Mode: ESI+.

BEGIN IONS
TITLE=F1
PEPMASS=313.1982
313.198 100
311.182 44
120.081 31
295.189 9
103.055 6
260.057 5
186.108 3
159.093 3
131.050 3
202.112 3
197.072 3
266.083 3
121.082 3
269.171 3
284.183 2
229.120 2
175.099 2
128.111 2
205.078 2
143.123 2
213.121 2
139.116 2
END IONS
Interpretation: Precursor loses H2O to 295.189. Low-mass fragments fit 120.081 C8H10N+, 103.055 C8H7+. RT 3.1 min.

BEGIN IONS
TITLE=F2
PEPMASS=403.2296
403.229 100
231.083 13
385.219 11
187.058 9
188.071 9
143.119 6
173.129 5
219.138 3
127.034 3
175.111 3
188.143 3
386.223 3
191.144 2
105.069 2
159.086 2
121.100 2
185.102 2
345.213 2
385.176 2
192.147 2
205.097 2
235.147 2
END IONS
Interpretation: Precursor loses H2O to 385.219. Low-mass fragments fit 143.119 C7H15N2O+. RT 3.2 min.

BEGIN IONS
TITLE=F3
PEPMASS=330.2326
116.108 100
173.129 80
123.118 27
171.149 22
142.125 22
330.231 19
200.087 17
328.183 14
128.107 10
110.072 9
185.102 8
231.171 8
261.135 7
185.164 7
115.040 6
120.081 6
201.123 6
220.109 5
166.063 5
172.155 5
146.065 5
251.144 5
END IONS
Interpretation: Low-mass fragments fit 123.118 C9H15+, 120.081 C8H10N+, 116.108 C6H14NO+, 115.040 C5H7O3+. RT 2.8 min.

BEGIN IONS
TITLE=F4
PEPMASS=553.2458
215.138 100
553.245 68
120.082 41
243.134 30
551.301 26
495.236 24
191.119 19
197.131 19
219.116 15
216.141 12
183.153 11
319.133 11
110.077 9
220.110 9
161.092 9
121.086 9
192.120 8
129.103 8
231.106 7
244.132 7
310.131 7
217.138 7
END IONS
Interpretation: Low-mass fragments fit 161.092 C6H13N2O3+, 129.103 C6H13N2O+, 120.082 C8H10N+. RT 3.1 min.

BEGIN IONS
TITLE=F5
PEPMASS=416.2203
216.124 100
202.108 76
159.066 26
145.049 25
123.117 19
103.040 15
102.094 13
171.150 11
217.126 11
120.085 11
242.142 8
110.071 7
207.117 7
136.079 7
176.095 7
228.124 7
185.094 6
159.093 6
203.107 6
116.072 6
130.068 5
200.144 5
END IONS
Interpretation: Low-mass fragments fit 123.117 C9H15+, 116.072 C5H10NO2+, 110.071 C5H8N3+, 103.040 C4H7O3+. Ranked ion formulas (unconfirmed): C19H34N3O5S+ 0.10. RT 2.8 min.

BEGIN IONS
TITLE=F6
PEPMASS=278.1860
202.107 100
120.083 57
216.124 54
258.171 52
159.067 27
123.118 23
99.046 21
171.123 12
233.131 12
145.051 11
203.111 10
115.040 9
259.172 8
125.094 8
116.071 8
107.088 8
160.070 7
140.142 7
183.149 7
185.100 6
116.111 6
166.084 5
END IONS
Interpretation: Low-mass fragments fit 123.118 C9H15+, 116.071 C5H10NO2+. RT 3.0 min.

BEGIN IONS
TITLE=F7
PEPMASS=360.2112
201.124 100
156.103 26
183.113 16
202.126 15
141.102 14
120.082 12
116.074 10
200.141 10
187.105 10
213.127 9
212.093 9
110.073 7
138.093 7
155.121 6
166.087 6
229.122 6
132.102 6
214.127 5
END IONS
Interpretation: C16H30N3O6+; most likely C16H29N3O6 as [M+H]+. No structure assigned. Confidence 0.73. RT 2.9 min.
Assigned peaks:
  229.122 C15H17O2+
  212.093 C10H14NO4+
  201.124 C9H17N2O3+
  200.141 C9H18N3O2+
  183.113 C9H15N2O2+
  166.087 C9H12NO2+
  156.103 C8H14NO2+
  141.102 C7H13N2O+
  132.102 C6H14NO2+
  120.082 C8H10N+

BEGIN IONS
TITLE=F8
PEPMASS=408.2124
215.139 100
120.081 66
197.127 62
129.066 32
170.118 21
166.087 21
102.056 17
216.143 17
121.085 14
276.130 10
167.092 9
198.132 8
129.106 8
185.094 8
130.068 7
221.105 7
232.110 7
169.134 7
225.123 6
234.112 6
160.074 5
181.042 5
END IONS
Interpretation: [M+H]+ of C20H29N3O6; a weak lead is Glu-Ile-Phe, CCC(C)C(NC(=O)C(N)CCC(=O)O)C(=O)NC(Cc1ccccc1)C(=O)O or something close to it. Likely class: Polypeptides. Confidence 0.52. RT 3.0 min.
Structure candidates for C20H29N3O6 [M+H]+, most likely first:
  Glu-Ile-Phe, CCC(C)C(NC(=O)C(N)CCC(=O)O)C(=O)NC(Cc1ccccc1)C(=O)O 22%
  Glu-Leu-Phe, CC(C)CC(NC(=O)C(N)CCC(=O)O)C(=O)NC(Cc1ccccc1)C(=O)O 5%
  other 73%
Assigned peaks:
  234.112 C13H16NO3+
  225.123 C11H17N2O3+
  215.139 C10H19N2O3+
  170.118 C9H16NO2+
  169.134 C9H17N2O+
  166.087 C9H12NO2+
  129.066 C5H9N2O2+
  120.081 C8H10N+

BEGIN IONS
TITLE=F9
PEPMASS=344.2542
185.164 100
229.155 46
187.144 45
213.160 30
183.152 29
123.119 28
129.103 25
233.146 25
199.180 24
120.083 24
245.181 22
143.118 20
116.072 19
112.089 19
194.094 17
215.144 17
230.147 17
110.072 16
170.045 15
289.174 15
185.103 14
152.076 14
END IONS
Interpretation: Best ion formula, uncertain: C17H34N3O4+. This scan alone may not settle the call. Confidence 0.72. RT 3.0 min.
Structure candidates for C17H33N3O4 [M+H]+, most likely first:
  Val-Ile-Ile, CCC(C)C(NC(=O)C(NC(=O)C(N)C(C)C)C(C)CC)C(=O)O 18%
  Val-Leu-Ile, CCC(C)C(NC(=O)C(CC(C)C)NC(=O)C(N)C(C)C)C(=O)O 9%
  Val-Ile-Leu, CCC(C)C(NC(=O)C(N)C(C)C)C(=O)NC(CC(C)C)C(=O)O 3%
  other 70%
Assigned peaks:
  229.155 C11H21N2O3+
  215.144 C15H19O+
  213.160 C11H21N2O2+
  199.180 C11H23N2O+
  187.144 C9H19N2O2+
  185.164 C10H21N2O+
  170.045 C7H8NO4+
  143.118 C7H15N2O+
  129.103 C6H13N2O+
  116.072 C5H10NO2+
  110.072 C5H8N3+

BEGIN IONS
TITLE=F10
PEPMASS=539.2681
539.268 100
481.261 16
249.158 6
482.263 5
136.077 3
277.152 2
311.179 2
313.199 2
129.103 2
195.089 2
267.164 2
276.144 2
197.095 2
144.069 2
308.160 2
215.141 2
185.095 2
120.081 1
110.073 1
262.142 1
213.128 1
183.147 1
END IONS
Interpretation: Low-mass fragments fit 136.077 C8H10NO+, 120.081 C8H10N+. RT 3.1 min.

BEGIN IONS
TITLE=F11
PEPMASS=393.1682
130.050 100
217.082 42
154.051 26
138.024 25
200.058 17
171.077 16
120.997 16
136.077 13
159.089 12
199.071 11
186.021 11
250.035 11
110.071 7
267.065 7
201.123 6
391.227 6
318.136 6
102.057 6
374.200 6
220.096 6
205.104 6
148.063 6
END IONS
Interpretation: C16H29N2O7S+; most likely C16H28N2O7S as [M+H]+. No structure assigned. Confidence 0.84. RT 2.8 min.
Assigned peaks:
  318.136 C14H24NO5S+ (C2H5NO2 lost)
  267.065 C8H15N2O6S+
  217.082 C8H13N2O5+
  205.104 C13H17S+
  201.123 C9H17N2O3+
  200.058 C11H8N2O2+•
  199.071 C8H11N2O4+
  171.077 C7H11N2O3+
  154.051 C7H8NO3+
  138.024 C6H6N2S+•
  136.077 C8H10NO+
  130.050 C5H8NO3+
  120.997 C3H5O3S+

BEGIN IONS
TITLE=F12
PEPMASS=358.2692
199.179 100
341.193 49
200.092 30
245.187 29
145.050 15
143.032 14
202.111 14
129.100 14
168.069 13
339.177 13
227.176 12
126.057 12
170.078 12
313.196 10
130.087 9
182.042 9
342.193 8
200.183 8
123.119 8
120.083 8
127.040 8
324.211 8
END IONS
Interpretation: Ion formula C18H36N3O4+; adduct and structure open. This scan alone may not settle the call. RT 3.2 min.

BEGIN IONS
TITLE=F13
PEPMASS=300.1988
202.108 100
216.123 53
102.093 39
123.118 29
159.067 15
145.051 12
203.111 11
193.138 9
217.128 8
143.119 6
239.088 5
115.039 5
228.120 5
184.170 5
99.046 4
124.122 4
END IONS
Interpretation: Probably not a sample metabolite as such: magnesium adduct ion, MgC12H31NO4Na+. Confidence 0.56. RT 2.9 min.

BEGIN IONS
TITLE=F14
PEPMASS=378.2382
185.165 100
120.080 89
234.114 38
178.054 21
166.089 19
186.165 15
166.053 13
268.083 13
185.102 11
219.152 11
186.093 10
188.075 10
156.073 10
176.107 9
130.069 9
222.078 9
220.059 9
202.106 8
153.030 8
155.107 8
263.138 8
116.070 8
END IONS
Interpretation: [M+H]+ of C20H31N3O4; a weak lead is Val-Ile-Phe, CCC(C)C(NC(=O)C(N)C(C)C)C(=O)NC(Cc1ccccc1)C(=O)O or something close to it. Confidence 0.51. RT 3.2 min.
Structure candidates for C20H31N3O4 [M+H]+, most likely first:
  Val-Ile-Phe, CCC(C)C(NC(=O)C(N)C(C)C)C(=O)NC(Cc1ccccc1)C(=O)O 14%
  Val-Leu-Phe, CC(C)CC(NC(=O)C(N)C(C)C)C(=O)NC(Cc1ccccc1)C(=O)O 8%
  Leu-Val-Phe, CC(C)CC(N)C(=O)NC(C(=O)NC(Cc1ccccc1)C(=O)O)C(C)C 7%
  Ile-Val-Phe, CCC(C)C(N)C(=O)NC(C(=O)NC(Cc1ccccc1)C(=O)O)C(C)C 5%
  other 66%
Assigned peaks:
  263.138 C14H19N2O3+
  234.114 C13H16NO3+
  186.093 C12H12NO+
  185.165 C10H21N2O+
  176.107 C11H14NO+
  166.053 C11H6N2+•
  155.107 C9H15O2+
  153.030 C6H5N2O3+
  120.080 C8H10N+
  116.070 C5H10NO2+

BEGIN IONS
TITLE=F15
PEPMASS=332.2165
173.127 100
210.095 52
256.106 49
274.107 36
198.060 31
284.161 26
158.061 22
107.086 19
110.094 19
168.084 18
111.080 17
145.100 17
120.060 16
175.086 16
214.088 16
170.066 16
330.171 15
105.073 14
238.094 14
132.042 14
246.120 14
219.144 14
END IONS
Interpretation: Ion formula C15H30N3O5+; adduct and structure open. This scan alone may not settle the call. Much of the strong signal is not assigned to this ion. RT 3.0 min.

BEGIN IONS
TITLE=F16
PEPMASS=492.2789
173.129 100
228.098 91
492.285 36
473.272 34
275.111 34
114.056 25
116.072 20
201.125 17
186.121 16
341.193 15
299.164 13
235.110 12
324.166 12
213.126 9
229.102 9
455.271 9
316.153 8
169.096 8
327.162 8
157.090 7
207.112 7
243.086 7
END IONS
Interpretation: Low-mass fragments fit 116.072 C5H10NO2+, 114.056 C5H8NO2+. RT 3.3 min.

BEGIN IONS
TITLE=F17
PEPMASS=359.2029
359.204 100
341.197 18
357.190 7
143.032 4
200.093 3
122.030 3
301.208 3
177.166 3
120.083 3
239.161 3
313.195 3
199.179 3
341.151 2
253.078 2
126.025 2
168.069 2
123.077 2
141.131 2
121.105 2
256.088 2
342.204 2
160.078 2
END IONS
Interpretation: [M+H]+ of C22H30O2S; best candidate, uncertain: CC(C)(CCCCCc1sccc1CCCc1ccccc1)C(=O)O. RT 3.3 min.

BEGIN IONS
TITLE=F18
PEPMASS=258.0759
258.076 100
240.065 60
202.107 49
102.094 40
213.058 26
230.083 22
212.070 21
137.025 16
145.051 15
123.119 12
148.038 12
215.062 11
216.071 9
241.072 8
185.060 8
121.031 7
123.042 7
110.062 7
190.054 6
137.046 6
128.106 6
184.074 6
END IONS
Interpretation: Best ion formula, uncertain: C14H12NO4+. This scan alone may not settle the call. RT 3.3 min.

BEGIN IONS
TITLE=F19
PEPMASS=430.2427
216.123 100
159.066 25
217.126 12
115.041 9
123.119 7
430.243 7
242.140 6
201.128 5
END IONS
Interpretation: [M+H]+ of C21H35NO8, probably COC(=O)CCC(=O)OCCN1C(C)(C)CC(OC(=O)CCC(=O)OC)CC1(C)C. Likely class: Carboxylic acids and derivatives. Confidence 0.78. RT 3.2 min.
Structure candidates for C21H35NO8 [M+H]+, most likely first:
  COC(=O)CCC(=O)OCCN1C(C)(C)CC(OC(=O)CCC(=O)OC)CC1(C)C 78%
  other 22%
Assigned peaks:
  430.243 C21H36NO8+ (precursor)
  242.140 C12H20NO4+
  216.123 C10H18NO4+
  201.128 C14H17O+
  159.066 C7H11O4+

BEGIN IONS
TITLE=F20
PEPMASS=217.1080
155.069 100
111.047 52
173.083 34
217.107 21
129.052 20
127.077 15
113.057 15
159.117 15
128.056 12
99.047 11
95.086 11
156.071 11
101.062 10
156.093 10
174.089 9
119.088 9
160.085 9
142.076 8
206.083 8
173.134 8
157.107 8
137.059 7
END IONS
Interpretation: Best ion formula, uncertain: C10H17O5+. This spectrum alone may not be enough to confirm it. RT 2.9 min.

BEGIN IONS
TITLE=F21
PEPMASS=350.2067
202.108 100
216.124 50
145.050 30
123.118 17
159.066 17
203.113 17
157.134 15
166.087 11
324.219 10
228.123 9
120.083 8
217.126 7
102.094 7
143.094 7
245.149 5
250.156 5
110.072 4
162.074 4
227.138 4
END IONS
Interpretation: Ranked ion formulas (unconfirmed): C18H28N3O4+ 0.21. RT 3.1 min.

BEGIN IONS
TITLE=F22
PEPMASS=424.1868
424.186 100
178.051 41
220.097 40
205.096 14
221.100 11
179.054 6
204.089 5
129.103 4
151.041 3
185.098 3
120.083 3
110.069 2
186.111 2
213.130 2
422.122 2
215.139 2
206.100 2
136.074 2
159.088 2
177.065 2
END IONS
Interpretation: C23H26N3O5+; most likely C23H25N3O5 as [M+H]+. No structure assigned. Confidence 0.79. RT 2.9 min.
Assigned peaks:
  424.186 C23H26N3O5+ (precursor)
  220.097 C12H14NO3+
  215.139 C10H19N2O3+
  213.130 C15H17O+
  204.089 C8H14NO5+
  185.098 C13H13O+
  178.051 C9H8NO3+
  151.041 C8H7O3+
  129.103 C6H13N2O+

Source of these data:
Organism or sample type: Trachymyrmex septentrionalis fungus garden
Mass spectrometer: maXis
Material: fungus garden
Extract: dichloromethane:methanol 2:1
Method: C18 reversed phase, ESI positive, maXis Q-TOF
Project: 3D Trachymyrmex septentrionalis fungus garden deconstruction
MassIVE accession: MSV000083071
